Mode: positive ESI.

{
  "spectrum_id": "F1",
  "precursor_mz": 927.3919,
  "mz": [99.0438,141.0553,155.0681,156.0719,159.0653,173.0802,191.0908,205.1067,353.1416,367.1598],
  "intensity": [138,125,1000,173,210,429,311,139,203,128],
  "ion": ["C5H7O2+","","","","C7H11O4+","C8H13O4+","C8H15O5+","C9H17O5+","","C15H27O10+"]
}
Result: Tentatively Fluocinolone acetonide, CC1(C)OC2CC3C4CC(F)C5=CC(=O)C=CC5(C)C4(F)C(O)CC3(C)C2(C(=O)CO)O1 or a related isomer (C24H30F2O6, [2M+Na]+). This ion alone may not settle the call. Confidence 0.55. Eluted at 2.7 min.

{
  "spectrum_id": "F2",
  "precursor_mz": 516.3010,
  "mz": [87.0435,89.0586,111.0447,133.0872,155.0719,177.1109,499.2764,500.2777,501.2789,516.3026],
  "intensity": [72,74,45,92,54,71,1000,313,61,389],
  "ion": ["C4H7O2+","C4H9O2+","C6H7O2+","","","C8H17O4+","C22H43O12+ loss of NH3","","","C22H46NO12+ precursor"]
}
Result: C22H46NO12+; most likely C22H42O12 as [M+NH4]+. No structure assigned. Confidence 0.81. Eluted at 2.7 min.
Structure candidates for C22H42O12 [M+NH4]+, most likely first: 0.46 OCCOCCOCCOCCOC1COC2C(OCCOCCOCCOCCO)COC12 | 0.07 O=C(CCCCC(=O)OCCOCCOCCOCCO)OCCOCCOCCOCCO | 0.47 other

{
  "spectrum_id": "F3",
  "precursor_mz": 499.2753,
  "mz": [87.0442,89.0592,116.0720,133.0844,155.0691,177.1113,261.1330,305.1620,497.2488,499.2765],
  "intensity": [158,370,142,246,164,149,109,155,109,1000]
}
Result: Small ions: 89.0592 C4H9O2+, 87.0442 C4H7O2+. Commonly read as 89.0592 (polyethylene glycol unit), though other structures fit. Eluted at 2.7 min.

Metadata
Species: Homo sapiens
Acquired on: maXis impact HD
Extract: 90% ethanol-water
Method: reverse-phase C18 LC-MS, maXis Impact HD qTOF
Material: stool (fecal swab)
Project: American Gut Phase 1 - Metabolomics
MassIVE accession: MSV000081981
